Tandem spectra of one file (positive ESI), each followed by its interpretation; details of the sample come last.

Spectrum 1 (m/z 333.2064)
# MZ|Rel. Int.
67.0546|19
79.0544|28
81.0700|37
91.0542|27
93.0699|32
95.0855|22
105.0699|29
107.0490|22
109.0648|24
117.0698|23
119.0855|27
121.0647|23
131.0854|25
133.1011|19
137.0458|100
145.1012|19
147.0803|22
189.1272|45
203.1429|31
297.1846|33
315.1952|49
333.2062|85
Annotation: Ion formula C20H29O4+; adduct and structure open. Estimated probability 1.00. RT 4.1 min.
Peak formulas, by exact mass: m/z 333.2062 C20H29O4+ (precursor); m/z 315.1952 C20H27O3+ loss of H2O; m/z 297.1846 C20H25O2+ loss of 2 H2O; m/z 203.1429 C14H19O+; m/z 189.1272 C13H17O+; m/z 147.0803 C10H11O+; m/z 145.1012 C11H13+; m/z 133.1011 C10H13+; m/z 131.0854 C10H11+; m/z 121.0647 C8H9O+; m/z 119.0855 C9H11+; m/z 117.0698 C9H9+; m/z 109.0648 C7H9O+; m/z 107.0490 C7H7O+; m/z 105.0699 C8H9+; m/z 95.0855 C7H11+; m/z 93.0699 C7H9+; m/z 91.0542 C7H7+; m/z 81.0700 C6H9+; m/z 79.0544 C6H7+; m/z 67.0546 C5H7+

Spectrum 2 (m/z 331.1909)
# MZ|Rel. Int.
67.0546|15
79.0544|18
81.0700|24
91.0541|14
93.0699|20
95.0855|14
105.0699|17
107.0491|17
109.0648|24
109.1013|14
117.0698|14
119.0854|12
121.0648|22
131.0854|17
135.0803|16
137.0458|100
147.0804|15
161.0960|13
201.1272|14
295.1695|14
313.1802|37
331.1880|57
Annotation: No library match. Formula: undetermined. Mass differences fit H2O to 313.1802, 2 H2O to 295.1695. Low-mass fragments fit 135.0803 C9H11O+, 131.0854 C10H11+, 121.0648 C8H9O+, 119.0854 C9H11+, 117.0698 C9H9+, 109.1013 C8H13+, 109.0648 C7H9O+, 107.0491 C7H7O+, 105.0699 C8H9+, 95.0855 C7H11+, 93.0699 C7H9+, 91.0541 C7H7+, 81.0700 C6H9+, 79.0544 C6H7+, 67.0546 C5H7+. RT 4.1 min.

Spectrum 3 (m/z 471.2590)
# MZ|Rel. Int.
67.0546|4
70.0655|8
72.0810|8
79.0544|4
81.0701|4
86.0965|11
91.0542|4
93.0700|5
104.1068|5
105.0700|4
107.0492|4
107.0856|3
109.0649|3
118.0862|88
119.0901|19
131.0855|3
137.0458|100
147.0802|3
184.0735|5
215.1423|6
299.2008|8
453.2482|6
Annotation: Ion formula probably C23H36N4NaO5+. This ion alone may not settle the call. Estimated probability 0.54. RT 4.1 min.
Peak formulas, by exact mass: m/z 453.2482 C23H34N4NaO4+ loss of H2O; m/z 299.2008 C20H27O2+; m/z 215.1423 C15H19O+; m/z 184.0735 C10H11NNaO+; m/z 137.0458 C5H5N4O+; m/z 118.0862 C5H12NO2+; m/z 105.0700 C8H9+; m/z 104.1068 C5H14NO+; m/z 93.0700 C7H9+; m/z 91.0542 C7H7+; m/z 86.0965 C5H12N+; m/z 79.0544 C6H7+; m/z 72.0810 C4H10N+; m/z 70.0655 C4H8N+

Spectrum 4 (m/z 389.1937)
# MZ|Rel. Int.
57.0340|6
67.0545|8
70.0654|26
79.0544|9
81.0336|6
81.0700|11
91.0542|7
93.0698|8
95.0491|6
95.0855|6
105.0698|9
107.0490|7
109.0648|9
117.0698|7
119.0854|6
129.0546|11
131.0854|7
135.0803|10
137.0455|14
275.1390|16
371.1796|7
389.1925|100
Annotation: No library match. Formula: undetermined. Low-mass fragments fit 135.0803 C9H11O+, 131.0854 C10H11+, 129.0546 C6H9O3+, 119.0854 C9H11+, 117.0698 C9H9+, 109.0648 C7H9O+, 107.0490 C7H7O+, 105.0698 C8H9+, 95.0855 C7H11+, 95.0491 C6H7O+, 93.0698 C7H9+, 91.0542 C7H7+, 81.0700 C6H9+, 81.0336 C5H5O+, 79.0544 C6H7+, 70.0654 C4H8N+, 67.0545 C5H7+, 57.0340 C3H5O+. Commonly read as 91.0542 (benzyl or tropylium), 70.0654 (proline immonium), though other structures fit. RT 4.1 min.

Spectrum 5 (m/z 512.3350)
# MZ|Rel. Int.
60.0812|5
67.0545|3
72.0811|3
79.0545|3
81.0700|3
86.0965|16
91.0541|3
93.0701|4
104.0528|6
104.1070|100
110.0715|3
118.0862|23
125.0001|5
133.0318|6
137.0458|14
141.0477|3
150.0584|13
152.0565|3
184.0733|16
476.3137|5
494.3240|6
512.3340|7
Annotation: Ion formula probably C24H51NO8P+. Estimated probability 0.53. RT 4.1 min.
Peak formulas, by exact mass: m/z 512.3340 C24H51NO8P+ (precursor); m/z 494.3240 C24H49NO7P+ loss of H2O; m/z 476.3137 C24H47NO6P+ loss of 2 H2O; m/z 184.0733 C5H15NO4P+; m/z 125.0001 C2H6O4P+; m/z 118.0862 C5H12NO2+; m/z 104.1070 C5H14NO+; m/z 86.0965 C5H12N+; m/z 60.0812 C3H10N+

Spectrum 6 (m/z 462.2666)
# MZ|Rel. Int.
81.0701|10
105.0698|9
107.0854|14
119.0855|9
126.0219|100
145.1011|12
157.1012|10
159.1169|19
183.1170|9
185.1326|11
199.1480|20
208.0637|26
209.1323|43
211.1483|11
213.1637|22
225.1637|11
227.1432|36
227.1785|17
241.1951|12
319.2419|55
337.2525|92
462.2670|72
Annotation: Ion formula probably C26H40NO4S+. Estimated probability 0.64. RT 4.2 min.
Peak formulas, by exact mass: m/z 462.2670 C26H40NO4S+ (precursor); m/z 337.2525 C24H33O+; m/z 319.2419 C24H31+; m/z 241.1951 C18H25+; m/z 227.1785 C17H23+; m/z 227.1432 C16H19O+; m/z 225.1637 C17H21+; m/z 213.1637 C16H21+; m/z 211.1483 C16H19+; m/z 209.1323 C16H17+; m/z 208.0637 C7H14NO4S+; m/z 199.1480 C15H19+; m/z 185.1326 C14H17+; m/z 183.1170 C14H15+; m/z 159.1169 C12H15+; m/z 157.1012 C12H13+; m/z 145.1011 C11H13+; m/z 126.0219 C2H8NO3S+; m/z 119.0855 C9H11+; m/z 107.0854 C8H11+; m/z 105.0698 C8H9+; m/z 81.0701 C6H9+

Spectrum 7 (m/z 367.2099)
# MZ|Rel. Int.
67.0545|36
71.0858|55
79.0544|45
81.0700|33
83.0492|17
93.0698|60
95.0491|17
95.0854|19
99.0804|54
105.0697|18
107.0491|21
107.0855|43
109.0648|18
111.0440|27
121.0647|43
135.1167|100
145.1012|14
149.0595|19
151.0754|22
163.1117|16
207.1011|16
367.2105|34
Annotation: Ion formula probably C20H31O6+. A better scan would help confirm this. Estimated probability 0.66. RT 4.2 min.
Peak formulas, by exact mass: m/z 367.2105 C20H31O6+ (precursor); m/z 207.1011 C12H15O3+; m/z 163.1117 C11H15O+; m/z 151.0754 C9H11O2+; m/z 149.0595 C9H9O2+; m/z 145.1012 C11H13+; m/z 135.1167 C10H15+; m/z 121.0647 C8H9O+; m/z 111.0440 C6H7O2+; m/z 109.0648 C7H9O+; m/z 107.0855 C8H11+; m/z 107.0491 C7H7O+; m/z 105.0697 C8H9+; m/z 99.0804 C6H11O+; m/z 95.0854 C7H11+; m/z 95.0491 C6H7O+; m/z 93.0698 C7H9+; m/z 83.0492 C5H7O+; m/z 81.0700 C6H9+; m/z 79.0544 C6H7+; m/z 71.0858 C5H11+; m/z 67.0545 C5H7+

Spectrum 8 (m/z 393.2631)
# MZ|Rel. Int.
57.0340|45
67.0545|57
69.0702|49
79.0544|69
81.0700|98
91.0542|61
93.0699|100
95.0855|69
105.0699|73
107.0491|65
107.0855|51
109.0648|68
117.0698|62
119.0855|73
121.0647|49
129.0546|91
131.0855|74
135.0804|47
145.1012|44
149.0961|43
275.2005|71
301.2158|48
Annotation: Likely formula C23H36O5 ([M+H]+, ion C23H37O5+). Estimated probability 0.82. RT 4.2 min.
Peak formulas, by exact mass: m/z 301.2158 C20H29O2+ loss of C3H8O3; m/z 275.2005 C18H27O2+; m/z 149.0961 C10H13O+; m/z 145.1012 C11H13+; m/z 135.0804 C9H11O+; m/z 131.0855 C10H11+; m/z 129.0546 C6H9O3+; m/z 121.0647 C8H9O+; m/z 119.0855 C9H11+; m/z 117.0698 C9H9+; m/z 109.0648 C7H9O+; m/z 107.0855 C8H11+; m/z 107.0491 C7H7O+; m/z 105.0699 C8H9+; m/z 95.0855 C7H11+; m/z 93.0699 C7H9+; m/z 91.0542 C7H7+; m/z 81.0700 C6H9+; m/z 79.0544 C6H7+; m/z 69.0702 C5H9+; m/z 67.0545 C5H7+; m/z 57.0340 C3H5O+

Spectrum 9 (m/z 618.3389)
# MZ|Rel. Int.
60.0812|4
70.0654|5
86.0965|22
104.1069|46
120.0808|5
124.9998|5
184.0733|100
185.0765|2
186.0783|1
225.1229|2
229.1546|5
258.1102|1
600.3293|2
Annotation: Likely formula C30H52NO10P ([M+H]+, ion C30H53NO10P+). Estimated probability 0.74. RT 4.2 min.
Peak formulas, by exact mass: m/z 184.0733 C5H15NO4P+; m/z 124.9998 C2H6O4P+; m/z 120.0808 C8H10N+; m/z 104.1069 C5H14NO+; m/z 86.0965 C5H12N+; m/z 70.0654 C4H8N+; m/z 60.0812 C3H10N+

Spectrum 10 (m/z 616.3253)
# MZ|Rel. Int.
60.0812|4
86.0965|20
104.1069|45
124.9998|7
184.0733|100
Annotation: Ion formula probably C30H51NO10P+. Estimated probability 0.73. RT 4.2 min.
Peak formulas, by exact mass: m/z 184.0733 C5H15NO4P+; m/z 124.9998 C2H6O4P+; m/z 104.1069 C5H14NO+; m/z 86.0965 C5H12N+; m/z 60.0812 C3H10N+

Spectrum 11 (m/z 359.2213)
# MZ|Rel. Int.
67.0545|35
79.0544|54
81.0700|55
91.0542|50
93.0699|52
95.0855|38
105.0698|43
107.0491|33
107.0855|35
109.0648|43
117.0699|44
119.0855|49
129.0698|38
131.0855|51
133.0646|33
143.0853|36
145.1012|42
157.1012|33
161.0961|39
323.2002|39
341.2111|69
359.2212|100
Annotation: Ion formula C22H31O4+; adduct and structure open. A better scan would help confirm this. Estimated probability 0.98. RT 4.2 min.
Peak formulas, by exact mass: m/z 359.2212 C22H31O4+ (precursor); m/z 341.2111 C22H29O3+ loss of H2O; m/z 323.2002 C22H27O2+ loss of 2 H2O; m/z 161.0961 C11H13O+; m/z 157.1012 C12H13+; m/z 145.1012 C11H13+; m/z 143.0853 C11H11+; m/z 133.0646 C9H9O+; m/z 131.0855 C10H11+; m/z 129.0698 C10H9+; m/z 119.0855 C9H11+; m/z 117.0699 C9H9+; m/z 109.0648 C7H9O+; m/z 107.0855 C8H11+; m/z 107.0491 C7H7O+; m/z 105.0698 C8H9+; m/z 95.0855 C7H11+; m/z 93.0699 C7H9+; m/z 91.0542 C7H7+; m/z 81.0700 C6H9+; m/z 79.0544 C6H7+; m/z 67.0545 C5H7+
Chance of each structure for C22H30O4 [M+H]+: 43% Canrenoic acid, CC12CCC(=O)C=C1C=CC1C2CCC2(C)C1CCC2(O)CCC(=O)O; 57% not listed

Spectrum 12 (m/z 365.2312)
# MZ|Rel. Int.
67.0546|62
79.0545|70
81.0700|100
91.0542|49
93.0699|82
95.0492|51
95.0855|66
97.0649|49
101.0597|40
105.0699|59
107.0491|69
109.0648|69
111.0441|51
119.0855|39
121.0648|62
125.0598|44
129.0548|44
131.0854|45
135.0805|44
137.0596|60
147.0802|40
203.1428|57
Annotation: Ion formula probably C21H33O5+. A better scan would help confirm this. Estimated probability 0.86. RT 4.3 min.
Peak formulas, by exact mass: m/z 203.1428 C14H19O+; m/z 147.0802 C10H11O+; m/z 137.0596 C8H9O2+; m/z 135.0805 C9H11O+; m/z 131.0854 C10H11+; m/z 129.0548 C6H9O3+; m/z 125.0598 C7H9O2+; m/z 121.0648 C8H9O+; m/z 119.0855 C9H11+; m/z 111.0441 C6H7O2+; m/z 109.0648 C7H9O+; m/z 107.0491 C7H7O+; m/z 105.0699 C8H9+; m/z 101.0597 C5H9O2+; m/z 97.0649 C6H9O+; m/z 95.0855 C7H11+; m/z 95.0492 C6H7O+; m/z 93.0699 C7H9+; m/z 91.0542 C7H7+; m/z 81.0700 C6H9+; m/z 79.0545 C6H7+; m/z 67.0546 C5H7+

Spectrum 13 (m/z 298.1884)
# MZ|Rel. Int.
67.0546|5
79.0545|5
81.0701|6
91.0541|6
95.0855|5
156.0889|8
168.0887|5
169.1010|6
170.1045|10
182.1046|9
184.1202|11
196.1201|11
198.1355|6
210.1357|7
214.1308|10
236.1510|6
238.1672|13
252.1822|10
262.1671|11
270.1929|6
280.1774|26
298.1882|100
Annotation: Ion formula probably C20H25O2+. The selected precursor is its M+1 isotope peak. RT 4.3 min.

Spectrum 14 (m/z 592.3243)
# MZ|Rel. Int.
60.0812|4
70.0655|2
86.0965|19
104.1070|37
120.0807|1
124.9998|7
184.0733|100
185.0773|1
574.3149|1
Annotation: Tentatively 2-(prostaglandin H2)-glycero-3-phosphocholine, CCCCCC(O)C=CC1C2CC(OO2)C1CC=CCCCC(=O)OC(CO)COP(=O)([O-])OCC[N+](C)(C)C or a related isomer (C28H50NO10P, [M+H]+). Class: Fatty Acyls. Estimated probability 0.51. RT 4.3 min.
Peak formulas, by exact mass: m/z 184.0733 C5H15NO4P+; m/z 124.9998 C2H6O4P+; m/z 104.1070 C5H14NO+; m/z 86.0965 C5H12N+
Chance of each structure for C28H50NO10P [M+H]+: 16% 2-(prostaglandin H2)-glycero-3-phosphocholine, CCCCCC(O)C=CC1C2CC(OO2)C1CC=CCCCC(=O)OC(CO)COP(=O)([O-])OCC[N+](C)(C)C; 12% 2-(prostaglandin E2)-glycero-3-phosphocholine, CCCCCC(O)C=CC1C(O)CC(=O)C1CC=CCCCC(=O)OC(CO)COP(=O)([O-])OCC[N+](C)(C)C; 72% not listed

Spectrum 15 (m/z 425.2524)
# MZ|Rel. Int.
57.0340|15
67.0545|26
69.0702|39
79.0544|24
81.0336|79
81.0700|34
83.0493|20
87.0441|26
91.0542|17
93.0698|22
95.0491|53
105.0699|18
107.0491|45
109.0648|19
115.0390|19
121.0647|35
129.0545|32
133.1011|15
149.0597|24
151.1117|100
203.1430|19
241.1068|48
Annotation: Ion formula probably C23H37O7+. Estimated probability 0.53. RT 4.4 min.
Peak formulas, by exact mass: m/z 241.1068 C12H17O5+; m/z 203.1430 C14H19O+; m/z 151.1117 C10H15O+; m/z 149.0597 C9H9O2+; m/z 133.1011 C10H13+; m/z 129.0545 C6H9O3+; m/z 121.0647 C8H9O+; m/z 115.0390 C5H7O3+; m/z 109.0648 C7H9O+; m/z 107.0491 C7H7O+; m/z 105.0699 C8H9+; m/z 95.0491 C6H7O+; m/z 93.0698 C7H9+; m/z 91.0542 C7H7+; m/z 87.0441 C4H7O2+; m/z 83.0493 C5H7O+; m/z 81.0700 C6H9+; m/z 81.0336 C5H5O+; m/z 79.0544 C6H7+; m/z 69.0702 C5H9+; m/z 67.0545 C5H7+; m/z 57.0340 C3H5O+

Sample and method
Source given for the study: environmental samples
Mass spectrometer: Q Exactive
Method: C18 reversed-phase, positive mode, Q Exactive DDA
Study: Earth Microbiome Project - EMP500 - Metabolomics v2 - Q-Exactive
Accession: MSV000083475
